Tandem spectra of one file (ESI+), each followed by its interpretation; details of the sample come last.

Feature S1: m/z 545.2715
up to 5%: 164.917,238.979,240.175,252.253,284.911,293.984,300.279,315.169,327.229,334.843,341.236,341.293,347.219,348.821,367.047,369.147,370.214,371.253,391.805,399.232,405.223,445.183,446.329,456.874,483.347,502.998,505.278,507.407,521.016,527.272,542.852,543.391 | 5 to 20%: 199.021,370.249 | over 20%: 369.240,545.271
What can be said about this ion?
Best ion formula, uncertain: C28H42NaO9+. (p = 0.55). tR 279 s.
Annotated peaks: 369.147 C16H26NaO8+ loss of C12H16O | 369.240 C22H34NaO3+ loss of C6H8O6 | 445.183 C22H30NaO8+ loss of C6H12O | 545.271 C28H42NaO9+ (precursor)

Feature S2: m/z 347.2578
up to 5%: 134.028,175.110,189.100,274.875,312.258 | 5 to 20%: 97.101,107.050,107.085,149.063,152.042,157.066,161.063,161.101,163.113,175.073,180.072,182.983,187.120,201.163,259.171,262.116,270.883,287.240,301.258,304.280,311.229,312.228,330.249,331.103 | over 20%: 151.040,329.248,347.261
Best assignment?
Likely formula C22H34O3 ([M+H]+, ion C22H35O3+). Likely class: Benzene and substituted derivatives. (p = 0.90). tR 279 s.
Annotated peaks: 97.101 C7H13+ | 107.085 C8H11+ | 151.040 C8H7O3+ loss of C14H28 | 157.066 C11H9O+ loss of C11H26O2 | 175.073 C11H11O2+ loss of C11H24O | 175.110 C12H15O+ loss of C10H20O2 | 201.163 C15H21+ loss of C7H14O3 | 329.248 C22H33O2+ loss of H2O
Candidates for C22H34O3 [M+H]+, with the chance of each: Ginkgolic acid, CCCCCCC=CCCCCCCCc1cccc(O)c1C(=O)O (0.10) | 6-((Z)-pentadec-10-en-1-yl)salicylic acid, CCCCC=CCCCCCCCCCc1cccc(O)c1C(=O)O (0.04) | 6-pentadecenyl salicylic acid, CCCCCCCCCCCCCC=Cc1cccc(O)c1C(=O)O (0.04) | not listed (0.82)

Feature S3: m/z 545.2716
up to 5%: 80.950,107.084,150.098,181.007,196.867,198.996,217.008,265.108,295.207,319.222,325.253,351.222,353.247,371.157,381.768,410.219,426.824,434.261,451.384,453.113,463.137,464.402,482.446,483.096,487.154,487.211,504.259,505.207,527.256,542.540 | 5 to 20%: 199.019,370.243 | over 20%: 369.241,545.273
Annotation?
Best ion formula, uncertain: C28H42NaO9+. (p = 0.80). tR 281 s.
Annotated peaks: 199.019 C6H8NaO6+ | 217.008 C9H6NaO5+ | 265.108 C14H17O5+ | 295.207 C21H27O+ | 325.253 C23H33O+ | 353.247 C24H33O2+ loss of C4H9NaO7 | 527.256 C28H40NaO8+ loss of H2O | 545.273 C28H42NaO9+ (precursor)

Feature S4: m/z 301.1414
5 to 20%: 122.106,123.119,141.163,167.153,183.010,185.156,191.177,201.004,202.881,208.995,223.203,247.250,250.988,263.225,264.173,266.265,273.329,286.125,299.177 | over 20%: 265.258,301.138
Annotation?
Best ion formula, uncertain: C16H22NaO4+. This scan alone may not settle the call. tR 281 s.

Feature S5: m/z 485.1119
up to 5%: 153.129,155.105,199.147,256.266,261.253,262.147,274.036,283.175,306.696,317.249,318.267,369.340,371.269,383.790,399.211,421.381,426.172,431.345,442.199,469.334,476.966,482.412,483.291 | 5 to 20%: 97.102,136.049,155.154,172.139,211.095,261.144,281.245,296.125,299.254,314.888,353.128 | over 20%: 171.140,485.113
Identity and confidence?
Best ion formula, uncertain: C23H21F3N2NaO3S+. This ion alone may not settle the call. tR 305 s.

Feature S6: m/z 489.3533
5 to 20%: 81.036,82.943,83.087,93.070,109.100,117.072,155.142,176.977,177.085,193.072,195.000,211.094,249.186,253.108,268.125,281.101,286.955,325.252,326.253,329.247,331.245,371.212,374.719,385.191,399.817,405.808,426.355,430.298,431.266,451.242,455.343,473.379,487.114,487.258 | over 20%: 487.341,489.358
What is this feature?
Best ion formula, uncertain: C30H49O5+. This scan alone may not settle the call. tR 307 s.

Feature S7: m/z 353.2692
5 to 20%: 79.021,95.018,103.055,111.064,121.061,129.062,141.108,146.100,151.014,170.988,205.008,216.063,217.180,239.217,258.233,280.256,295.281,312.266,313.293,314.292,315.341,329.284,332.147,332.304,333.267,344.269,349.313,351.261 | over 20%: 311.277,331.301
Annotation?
Best ion formula, uncertain: C19H38NaO4+. This ion alone may not settle the call. Much of the strong signal is not assigned to this ion. tR 308 s.

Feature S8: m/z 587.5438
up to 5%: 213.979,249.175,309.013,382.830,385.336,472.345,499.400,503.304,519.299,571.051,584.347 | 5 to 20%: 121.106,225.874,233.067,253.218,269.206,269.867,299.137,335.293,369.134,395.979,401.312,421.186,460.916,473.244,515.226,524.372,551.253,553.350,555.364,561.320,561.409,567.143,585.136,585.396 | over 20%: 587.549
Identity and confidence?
Best ion formula, uncertain: C36H72N2NaO2+. This ion alone may not settle the call. tR 309 s.

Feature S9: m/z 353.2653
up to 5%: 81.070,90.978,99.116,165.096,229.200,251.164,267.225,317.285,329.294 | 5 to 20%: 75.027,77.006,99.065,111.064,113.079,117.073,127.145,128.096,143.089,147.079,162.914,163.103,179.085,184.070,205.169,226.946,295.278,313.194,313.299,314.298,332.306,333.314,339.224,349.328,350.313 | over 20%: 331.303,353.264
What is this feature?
Best ion formula, uncertain: C19H38NaO4+. This ion alone may not settle the call. Much of the strong signal is not assigned to this ion. tR 311 s.

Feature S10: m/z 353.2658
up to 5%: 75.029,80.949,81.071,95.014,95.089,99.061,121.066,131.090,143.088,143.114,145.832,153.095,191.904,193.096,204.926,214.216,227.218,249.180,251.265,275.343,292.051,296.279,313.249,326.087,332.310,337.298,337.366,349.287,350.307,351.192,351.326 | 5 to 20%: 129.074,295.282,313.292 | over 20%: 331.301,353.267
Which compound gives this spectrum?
Best ion formula, uncertain: C19H38NaO4+. This ion alone may not settle the call. tR 312 s.

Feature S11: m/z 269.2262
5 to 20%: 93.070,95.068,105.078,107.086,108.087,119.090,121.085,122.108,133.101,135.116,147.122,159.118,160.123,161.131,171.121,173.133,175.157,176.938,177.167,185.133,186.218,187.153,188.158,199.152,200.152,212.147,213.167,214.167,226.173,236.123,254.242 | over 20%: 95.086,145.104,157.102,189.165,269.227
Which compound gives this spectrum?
Best ion formula, uncertain: C20H29+. tR 313 s.

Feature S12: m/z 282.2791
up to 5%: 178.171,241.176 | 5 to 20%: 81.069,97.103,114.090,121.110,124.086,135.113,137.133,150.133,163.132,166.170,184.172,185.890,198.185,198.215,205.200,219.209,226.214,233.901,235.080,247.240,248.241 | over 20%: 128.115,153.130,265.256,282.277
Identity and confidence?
Best ion formula, uncertain: C18H36NO+. tR 314 s.

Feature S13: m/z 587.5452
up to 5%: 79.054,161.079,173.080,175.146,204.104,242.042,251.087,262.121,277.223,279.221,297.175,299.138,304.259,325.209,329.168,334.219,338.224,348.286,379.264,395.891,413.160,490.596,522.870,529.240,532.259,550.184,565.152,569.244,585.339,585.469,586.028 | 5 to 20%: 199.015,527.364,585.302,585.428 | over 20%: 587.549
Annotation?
Best ion formula, uncertain: C36H72N2NaO2+. This ion alone may not settle the call. tR 315 s.

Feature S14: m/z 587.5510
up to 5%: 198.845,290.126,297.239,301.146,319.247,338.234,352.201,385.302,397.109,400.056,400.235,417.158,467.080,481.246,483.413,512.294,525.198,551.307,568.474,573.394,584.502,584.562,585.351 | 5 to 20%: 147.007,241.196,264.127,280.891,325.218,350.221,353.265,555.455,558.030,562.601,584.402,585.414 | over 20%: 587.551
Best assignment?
Composition C36H72N2NaO2+; not identified further. This ion alone may not settle the call. tR 317 s.

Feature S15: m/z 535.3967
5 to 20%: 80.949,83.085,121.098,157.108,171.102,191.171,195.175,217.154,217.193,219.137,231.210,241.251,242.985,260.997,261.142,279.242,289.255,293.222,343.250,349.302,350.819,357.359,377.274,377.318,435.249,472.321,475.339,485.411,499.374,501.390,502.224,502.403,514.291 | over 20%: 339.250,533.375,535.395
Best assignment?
Losses from the precursor: 2 H2O to 499.374. Fragments with one fitting formula: 83.085 C6H11+. tR 317 s.

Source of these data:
Source: Homo sapiens
Mass spectrometer: maXis
Title: DrugMetabolism
